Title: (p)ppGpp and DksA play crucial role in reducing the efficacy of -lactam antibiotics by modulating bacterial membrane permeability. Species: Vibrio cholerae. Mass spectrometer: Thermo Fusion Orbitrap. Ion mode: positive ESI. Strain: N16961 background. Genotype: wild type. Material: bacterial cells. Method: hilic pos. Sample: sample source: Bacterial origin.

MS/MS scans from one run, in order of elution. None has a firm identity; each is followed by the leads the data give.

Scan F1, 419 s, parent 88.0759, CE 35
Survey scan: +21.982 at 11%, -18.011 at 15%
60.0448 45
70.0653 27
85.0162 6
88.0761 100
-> Ion C4H10NO+, likely [M+H]+ of C4H9NO; structure open. Confidence 0.84.
Assigned peaks: 60.0448 C2H6NO+ (C2H4 lost) | 70.0653 C4H8N+ (H2O lost) | 88.0761 C4H10NO+ (precursor)
Chance of each structure: 0.30 N-ethylacetamide, CCNC(C)=O as [M+H]+ | 0.11 Butyramide, CCCC(N)=O as [M+H]+ | 0.07 1-hydroxy-1-methylazetidin-1-ium, C[N+]1(O)CCC1 as [M]+ | 0.04 N-methylcyclopropanamine oxide, C[NH+]([O-])C1CC1 as [M+H]+ | 0.48 none of these

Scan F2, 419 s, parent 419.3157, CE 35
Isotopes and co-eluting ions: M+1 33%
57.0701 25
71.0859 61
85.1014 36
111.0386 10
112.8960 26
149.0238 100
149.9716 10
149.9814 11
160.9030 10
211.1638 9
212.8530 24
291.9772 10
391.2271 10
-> Ion C26H43O4+, likely [M+H]+ of C26H42O4; structure open. This scan alone may not settle the call. Confidence 0.93.
Assigned peaks: 57.0701 C4H9+ | 71.0859 C5H11+ | 85.1014 C6H13+ | 149.0238 C8H5O3+
Chance of each structure for C26H42O4 [M+H]+: 0.30 Diisononyl phthalate, CC(C)CCCCCCOC(=O)c1ccccc1C(=O)OCCCCCCC(C)C | 0.06 Bis(3,5,5-trimethylhexyl) phthalate, CC(CCOC(=O)c1ccccc1C(=O)OCCC(C)CC(C)(C)C)CC(C)(C)C | 0.03 Dinonyl phthalate, CCCCCCCCCOC(=O)c1ccccc1C(=O)OCCCCCCCCC | 0.03 Octyl decyl phthalate, CCCCCCCCCCOC(=O)c1ccccc1C(=O)OCCCCCCCC | 0.58 none of these

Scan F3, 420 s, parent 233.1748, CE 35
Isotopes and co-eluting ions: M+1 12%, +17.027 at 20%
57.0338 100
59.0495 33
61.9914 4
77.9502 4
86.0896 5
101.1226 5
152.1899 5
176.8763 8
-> Ion formula probably C12H25O4+. Confidence 0.88.
Assigned peaks: 57.0338 C3H5O+ | 59.0495 C3H7O+
Chance of each structure: 0.04 CC(O)COC(C)COCC(C)OCC(C)O as [M+H-H2O]+ | 0.04 Tetrapropylene glycol, CC(O)COC(C)COC(C)COC(C)CO as [M+H-H2O]+ | 0.03 CC=COCC(C)OCC(C)OCC(C)O as [M+H]+ | 0.89 none of these

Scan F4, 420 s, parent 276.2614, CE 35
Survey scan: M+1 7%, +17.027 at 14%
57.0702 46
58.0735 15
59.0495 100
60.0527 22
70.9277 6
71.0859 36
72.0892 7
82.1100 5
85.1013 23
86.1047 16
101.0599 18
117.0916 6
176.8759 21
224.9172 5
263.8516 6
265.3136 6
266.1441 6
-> Ion C16H35O3+, likely [M+H]+ of C16H34O3; structure open. The selected precursor is its M+1 isotope peak. Confidence 0.92.

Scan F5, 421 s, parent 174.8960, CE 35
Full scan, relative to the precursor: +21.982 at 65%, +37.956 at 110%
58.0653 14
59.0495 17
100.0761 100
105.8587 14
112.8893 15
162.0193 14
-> Formula: undetermined. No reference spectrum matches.

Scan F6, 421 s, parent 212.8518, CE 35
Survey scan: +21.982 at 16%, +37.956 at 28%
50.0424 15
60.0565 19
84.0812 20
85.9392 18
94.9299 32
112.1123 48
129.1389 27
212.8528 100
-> Likely inorganic or metal-containing ion. This scan alone may not settle the call. Confidence 0.78.

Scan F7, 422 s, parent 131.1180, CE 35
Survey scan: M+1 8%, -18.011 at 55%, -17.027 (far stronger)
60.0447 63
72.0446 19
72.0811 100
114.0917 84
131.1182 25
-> [M+H]+ of C6H14N2O, probably N-acetylputrescine, CC(=O)NCCCCN. Confidence 0.83.
Assigned peaks: 60.0447 C2H6NO+ (C4H9N lost) | 72.0446 C3H6NO+ (C3H9N lost) | 72.0811 C4H10N+ from *CCCCN | 114.0917 C6H12NO+ (NH3 lost) | 131.1182 C6H15N2O+ (precursor)
Chance of each structure for C6H14N2O [M+H]+: 0.83 N-acetylputrescine, CC(=O)NCCCCN | 0.17 none of these

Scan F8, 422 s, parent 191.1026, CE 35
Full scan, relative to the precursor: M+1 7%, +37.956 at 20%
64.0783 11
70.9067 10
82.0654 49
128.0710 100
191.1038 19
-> Tentatively 2,6-diaminopimelic acid, NC(CCCC(N)C(=O)O)C(=O)O or a related isomer (C7H14N2O4, [M+H]+). Likely class: Carboxylic acids and derivatives. Confidence 0.53.
Assigned peaks: 82.0654 C5H8N+ | 128.0710 C6H10NO2+ (CH5NO2 lost) | 191.1038 C7H15N2O4+ (precursor)
Chance of each structure for C7H14N2O4 [M+H]+: 0.49 2,6-diaminopimelic acid, NC(CCCC(N)C(=O)O)C(=O)O | 0.51 none of these

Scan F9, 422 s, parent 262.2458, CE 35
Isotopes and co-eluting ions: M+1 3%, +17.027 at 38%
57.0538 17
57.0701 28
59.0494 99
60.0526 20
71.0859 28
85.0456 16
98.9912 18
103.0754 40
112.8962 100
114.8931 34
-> Ion formula probably C15H33O3+. The selected precursor is its M+1 isotope peak.

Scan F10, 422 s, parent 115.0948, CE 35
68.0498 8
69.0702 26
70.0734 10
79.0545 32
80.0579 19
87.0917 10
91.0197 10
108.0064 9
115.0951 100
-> Tentatively Caprolactam, OC1=NCCCCC1 (C6H11NO, [M+H]+). The selected precursor is its M+1 isotope peak. Confidence 0.68. The spectrum may be mixed.

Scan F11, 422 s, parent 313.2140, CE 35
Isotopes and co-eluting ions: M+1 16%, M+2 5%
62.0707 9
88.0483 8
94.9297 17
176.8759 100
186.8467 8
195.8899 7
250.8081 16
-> Ion formula probably C16H34KO3+. This ion alone may not settle the call. Some main peaks are unassigned, so the spectrum may be mixed.

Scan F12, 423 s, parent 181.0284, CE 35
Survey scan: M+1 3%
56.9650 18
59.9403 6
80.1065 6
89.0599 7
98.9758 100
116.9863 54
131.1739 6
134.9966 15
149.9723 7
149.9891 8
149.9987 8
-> Likely inorganic or metal-containing ion. Confidence 0.80.

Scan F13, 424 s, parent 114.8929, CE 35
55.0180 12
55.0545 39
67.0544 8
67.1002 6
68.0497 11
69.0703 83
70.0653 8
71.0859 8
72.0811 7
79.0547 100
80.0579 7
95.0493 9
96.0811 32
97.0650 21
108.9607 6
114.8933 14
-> Formula: undetermined. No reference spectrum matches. The spectrum may be mixed.

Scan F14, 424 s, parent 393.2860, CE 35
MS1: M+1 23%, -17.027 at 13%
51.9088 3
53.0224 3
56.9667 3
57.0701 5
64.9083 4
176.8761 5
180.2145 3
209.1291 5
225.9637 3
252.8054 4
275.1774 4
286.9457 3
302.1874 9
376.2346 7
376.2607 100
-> Tentatively CC(C)(C)C(=O)Nc1cc(NC(=O)C(C)(C)C)cc(NC(=O)C(C)(C)C)c1 (C21H33N3O3, [M+NH4]+). This scan alone may not settle the call. Confidence 0.55.
Assigned peaks: 57.0701 C4H9+ | 209.1291 C11H17N2O2+ | 275.1774 C16H23N2O2+ | 376.2607 C21H34N3O3+ (NH3 lost)
Chance of each structure for C21H33N3O3 [M+NH4]+: 0.55 CC(C)(C)C(=O)Nc1cc(NC(=O)C(C)(C)C)cc(NC(=O)C(C)(C)C)c1 | 0.45 none of these

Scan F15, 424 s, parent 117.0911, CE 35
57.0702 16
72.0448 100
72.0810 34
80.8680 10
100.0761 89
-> Ion C6H13O2+, likely [M+H]+ of C6H12O2; structure open. Some main peaks are unassigned, so the spectrum may be mixed. The spectrum may be mixed.

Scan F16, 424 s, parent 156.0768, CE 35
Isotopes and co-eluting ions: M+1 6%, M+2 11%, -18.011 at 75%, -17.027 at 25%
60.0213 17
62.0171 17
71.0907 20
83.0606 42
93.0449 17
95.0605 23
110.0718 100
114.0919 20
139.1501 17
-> Tentatively histidine, NC(Cc1c[nH]cn1)C(=O)O (C6H9N3O2, [M+H]+). Confidence 0.65.
Assigned peaks: 83.0606 C4H7N2+ (C2H3NO2 lost) | 93.0449 C5H5N2+ (CH5NO2 lost) | 95.0605 C5H7N2+ (CH3NO2 lost) | 110.0718 C5H8N3+ (CH2O2 lost)
Chance of each structure for C6H9N3O2 [M+H]+: 0.65 histidine, NC(Cc1c[nH]cn1)C(=O)O | 0.10 NC(Cc1cn2n1C2)C(=O)O | 0.05 3-Imidazolyl-alanine, NC(Cc1ncc[nH]1)C(=O)O | 0.20 none of these
